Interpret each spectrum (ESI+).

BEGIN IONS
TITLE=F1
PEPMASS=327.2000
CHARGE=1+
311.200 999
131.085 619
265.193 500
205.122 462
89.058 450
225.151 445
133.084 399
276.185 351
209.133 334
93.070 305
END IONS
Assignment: Ion formula probably C14H31O8+. Some main peaks are unassigned, so the spectrum may be mixed. Retention 313 s.

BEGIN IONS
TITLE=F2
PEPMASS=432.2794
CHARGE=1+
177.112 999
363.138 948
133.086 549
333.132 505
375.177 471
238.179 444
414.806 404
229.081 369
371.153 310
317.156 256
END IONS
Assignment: Ion formula probably C18H42NO10+. This scan alone may not settle the call. Some main peaks are unassigned, so the spectrum may be mixed. Retention 315 s.

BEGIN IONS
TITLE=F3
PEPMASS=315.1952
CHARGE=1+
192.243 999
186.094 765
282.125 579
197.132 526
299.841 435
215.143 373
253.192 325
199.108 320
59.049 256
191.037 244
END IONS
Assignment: Composition C20H27O3+; not identified further. This scan alone may not settle the call. Some main peaks are unassigned, so the spectrum may be mixed. Retention 316 s.

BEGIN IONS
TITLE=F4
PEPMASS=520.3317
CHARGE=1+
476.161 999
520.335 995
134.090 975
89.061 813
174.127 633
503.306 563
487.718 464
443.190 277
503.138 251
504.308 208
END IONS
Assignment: Neutral losses: NH3 to 503.306. Ion formula probably C22H50NO12+. Some main peaks are unassigned, so the spectrum may be mixed. Retention 318 s.

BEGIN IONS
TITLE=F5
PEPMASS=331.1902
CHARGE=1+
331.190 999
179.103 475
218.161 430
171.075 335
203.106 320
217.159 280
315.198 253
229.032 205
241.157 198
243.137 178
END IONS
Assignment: C20H27O4+; most likely C20H26O4 as [M+H]+. No structure assigned. Retention 323 s.

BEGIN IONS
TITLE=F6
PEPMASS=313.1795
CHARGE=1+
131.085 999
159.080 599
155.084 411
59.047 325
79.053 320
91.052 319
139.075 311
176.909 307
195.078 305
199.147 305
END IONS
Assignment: Composition C20H25O3+; not identified further. Retention 328 s.

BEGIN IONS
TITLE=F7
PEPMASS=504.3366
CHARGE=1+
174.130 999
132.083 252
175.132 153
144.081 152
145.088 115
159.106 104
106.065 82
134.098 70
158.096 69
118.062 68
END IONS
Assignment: Small ions: 158.096 C11H12N+, 144.081 C10H10N+, 106.065 C7H8N+. Retention 330 s.

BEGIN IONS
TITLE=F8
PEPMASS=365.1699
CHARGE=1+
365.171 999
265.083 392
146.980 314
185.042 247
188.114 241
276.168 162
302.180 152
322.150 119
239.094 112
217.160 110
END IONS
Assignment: Ion formula probably C14H31NaO7P+. This scan alone may not settle the call. Retention 339 s.

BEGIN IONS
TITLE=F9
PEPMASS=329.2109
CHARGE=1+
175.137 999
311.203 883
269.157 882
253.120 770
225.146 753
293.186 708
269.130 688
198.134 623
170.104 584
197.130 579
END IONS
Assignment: Ion formula probably C21H29O3+. Some main peaks are unassigned, so the spectrum may be mixed. Retention 342 s.

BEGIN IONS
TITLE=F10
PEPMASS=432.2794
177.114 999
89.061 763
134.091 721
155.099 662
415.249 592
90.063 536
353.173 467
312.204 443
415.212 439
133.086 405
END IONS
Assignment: Ion formula probably C18H42NO10+. The call may need more than this one scan. Retention 344 s.

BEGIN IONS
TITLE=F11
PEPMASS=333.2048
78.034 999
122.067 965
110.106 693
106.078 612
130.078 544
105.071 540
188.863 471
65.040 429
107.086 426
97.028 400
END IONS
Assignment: Ion formula probably C20H29O4+. This scan alone may not settle the call. Retention 345 s.

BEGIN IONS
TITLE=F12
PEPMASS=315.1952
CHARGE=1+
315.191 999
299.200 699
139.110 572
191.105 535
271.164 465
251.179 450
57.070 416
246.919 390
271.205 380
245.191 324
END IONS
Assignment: Neutral losses: CO2 to 271.205, CH2O2 + H2O to 251.179. Small ions: 57.070 C4H9+. Retention 346 s.

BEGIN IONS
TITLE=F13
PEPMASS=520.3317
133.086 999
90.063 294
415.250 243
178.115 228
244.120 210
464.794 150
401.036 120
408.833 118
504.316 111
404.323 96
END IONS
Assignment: Likely undecaethylene glycol, OCCOCCOCCOCCOCCOCCOCCOCCOCCOCCOCCO (C22H46O12, [M+NH4]+). Retention 353 s.

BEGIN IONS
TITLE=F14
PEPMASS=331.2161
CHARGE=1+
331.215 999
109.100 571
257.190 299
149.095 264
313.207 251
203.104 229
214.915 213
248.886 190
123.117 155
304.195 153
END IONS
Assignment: Neutral losses: H2O to 313.207. Small ions: 123.117 C9H15+. Retention 353 s.

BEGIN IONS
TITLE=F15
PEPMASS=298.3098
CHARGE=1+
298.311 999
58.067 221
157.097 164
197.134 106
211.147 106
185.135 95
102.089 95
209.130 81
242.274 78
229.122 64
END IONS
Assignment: Ion formula probably C19H40NO+. Retention 354 s.

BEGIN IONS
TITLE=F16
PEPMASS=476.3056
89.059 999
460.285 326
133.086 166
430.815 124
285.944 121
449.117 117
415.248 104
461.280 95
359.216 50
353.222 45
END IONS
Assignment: Likely decaethylene glycol, OCCOCCOCCOCCOCCOCCOCCOCCOCCOCCO (C20H42O11, [M+NH4]+). Estimated probability 0.87. Retention 358 s.
Candidates for C20H42O11 [M+NH4]+, with the chance of each: decaethylene glycol, OCCOCCOCCOCCOCCOCCOCCOCCOCCOCCO: 0.87; none of these: 0.13

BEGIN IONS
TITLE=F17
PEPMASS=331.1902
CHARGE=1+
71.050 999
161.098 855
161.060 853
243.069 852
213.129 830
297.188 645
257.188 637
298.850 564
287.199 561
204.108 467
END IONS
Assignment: Neutral losses: CO2 to 287.199. Ion formula probably C20H27O4+. Retention 362 s.

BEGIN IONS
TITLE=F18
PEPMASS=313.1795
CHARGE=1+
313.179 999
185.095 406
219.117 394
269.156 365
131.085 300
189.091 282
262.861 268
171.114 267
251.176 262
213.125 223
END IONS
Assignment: Ion formula probably C20H25O3+. Retention 362 s.

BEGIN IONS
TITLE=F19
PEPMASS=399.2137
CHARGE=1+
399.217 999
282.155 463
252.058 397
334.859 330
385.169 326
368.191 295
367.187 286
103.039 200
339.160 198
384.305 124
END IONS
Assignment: Neutral losses: CH4O to 367.187. Small ions: 103.039 C4H7O3+. Retention 365 s.

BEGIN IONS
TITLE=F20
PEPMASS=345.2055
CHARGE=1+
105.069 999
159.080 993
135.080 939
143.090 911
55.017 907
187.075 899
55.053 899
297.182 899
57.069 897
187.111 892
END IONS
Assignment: Composition C21H29O4+; not identified further. Retention 367 s.

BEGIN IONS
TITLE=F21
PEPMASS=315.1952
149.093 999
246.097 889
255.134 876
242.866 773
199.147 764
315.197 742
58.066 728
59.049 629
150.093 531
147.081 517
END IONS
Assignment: Ion formula probably C20H27O3+. Some main peaks are unassigned, so the spectrum may be mixed. Retention 367 s.

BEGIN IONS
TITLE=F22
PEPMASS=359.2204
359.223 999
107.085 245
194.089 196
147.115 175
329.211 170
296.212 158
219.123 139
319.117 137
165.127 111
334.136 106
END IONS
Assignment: Neutral losses: CH2O to 329.211. Ion formula probably C22H31O4+. Retention 367 s.

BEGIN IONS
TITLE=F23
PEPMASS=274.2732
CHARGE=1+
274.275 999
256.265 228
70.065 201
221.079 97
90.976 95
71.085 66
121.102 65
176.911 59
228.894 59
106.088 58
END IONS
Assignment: Ion formula probably C16H36NO2+. Retention 374 s.

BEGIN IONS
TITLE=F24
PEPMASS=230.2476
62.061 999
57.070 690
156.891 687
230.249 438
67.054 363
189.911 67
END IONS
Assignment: C14H32NO+; most likely C14H31NO as [M+H]+. No structure assigned. Estimated probability 0.89. Retention 374 s.

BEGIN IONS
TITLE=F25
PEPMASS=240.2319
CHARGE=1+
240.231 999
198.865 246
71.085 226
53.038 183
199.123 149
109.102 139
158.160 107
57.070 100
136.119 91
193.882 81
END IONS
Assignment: Ion formula probably C15H30NO+. Possibly formed in the source. Retention 374 s.

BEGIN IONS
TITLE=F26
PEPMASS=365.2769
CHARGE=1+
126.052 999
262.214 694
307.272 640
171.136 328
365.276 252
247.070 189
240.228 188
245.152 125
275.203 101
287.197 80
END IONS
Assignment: Likely Lauramidopropyl betaine, CCCCCCCCCCCC(=O)NCCC[N+](C)(C)CC(=O)[O-] or a close isomer (C19H38N2O3, [M+Na]+). Estimated probability 0.90. Retention 377 s.
Candidates for C19H38N2O3 [M+Na]+, with the chance of each: Lauramidopropyl betaine, CCCCCCCCCCCC(=O)NCCC[N+](C)(C)CC(=O)[O-]: 0.90; none of these: 0.10

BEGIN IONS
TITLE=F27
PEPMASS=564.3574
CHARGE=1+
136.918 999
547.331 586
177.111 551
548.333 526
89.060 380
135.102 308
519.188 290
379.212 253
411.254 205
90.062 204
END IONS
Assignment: Neutral losses: NH3 to 547.331. Ion formula probably C24H54NO13+. Retention 378 s.

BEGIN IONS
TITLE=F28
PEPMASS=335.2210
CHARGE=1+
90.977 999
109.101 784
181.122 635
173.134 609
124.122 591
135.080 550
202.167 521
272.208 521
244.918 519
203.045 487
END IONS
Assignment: C20H31O4+; most likely C20H30O4 as [M+H]+. No structure assigned. Some main peaks are unassigned, so the spectrum may be mixed. Retention 379 s.

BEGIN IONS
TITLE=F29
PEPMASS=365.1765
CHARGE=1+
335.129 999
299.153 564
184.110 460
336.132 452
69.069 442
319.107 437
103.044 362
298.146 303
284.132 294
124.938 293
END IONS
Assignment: Small ions: 69.069 C5H9+. Retention 381 s.

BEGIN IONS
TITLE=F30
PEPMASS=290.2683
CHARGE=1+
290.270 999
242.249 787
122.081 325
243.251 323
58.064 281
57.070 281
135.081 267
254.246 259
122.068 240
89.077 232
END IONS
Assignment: Neutral losses: 2 H2O to 254.246. Composition C16H36NO3+; not identified further. This scan alone may not settle the call. Retention 384 s.

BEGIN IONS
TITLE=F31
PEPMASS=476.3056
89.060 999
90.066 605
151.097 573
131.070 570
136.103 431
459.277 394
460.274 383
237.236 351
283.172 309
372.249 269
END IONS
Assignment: Neutral losses: NH3 to 459.277. Ion formula probably C20H46NO11+. Estimated probability 0.74. Retention 386 s.

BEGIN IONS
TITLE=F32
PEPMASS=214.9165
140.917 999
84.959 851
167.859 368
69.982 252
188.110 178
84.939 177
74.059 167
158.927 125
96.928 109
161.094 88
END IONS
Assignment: Reads as inorganic or metal-containing ion. Estimated probability 0.80. Retention 386 s.

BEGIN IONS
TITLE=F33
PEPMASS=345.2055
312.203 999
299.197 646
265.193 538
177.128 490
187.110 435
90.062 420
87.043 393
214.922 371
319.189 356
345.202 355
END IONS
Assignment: Composition C21H29O4+; not identified further. Retention 390 s.

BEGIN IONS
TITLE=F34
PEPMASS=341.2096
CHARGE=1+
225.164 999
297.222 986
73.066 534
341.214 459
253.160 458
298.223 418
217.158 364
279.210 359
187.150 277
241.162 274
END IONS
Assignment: Ion formula probably C22H29O3+. Retention 392 s.

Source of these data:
Organism: Tolypocladium inflatum
Instrument: 6545 Q-TOF LC/MS
Preparation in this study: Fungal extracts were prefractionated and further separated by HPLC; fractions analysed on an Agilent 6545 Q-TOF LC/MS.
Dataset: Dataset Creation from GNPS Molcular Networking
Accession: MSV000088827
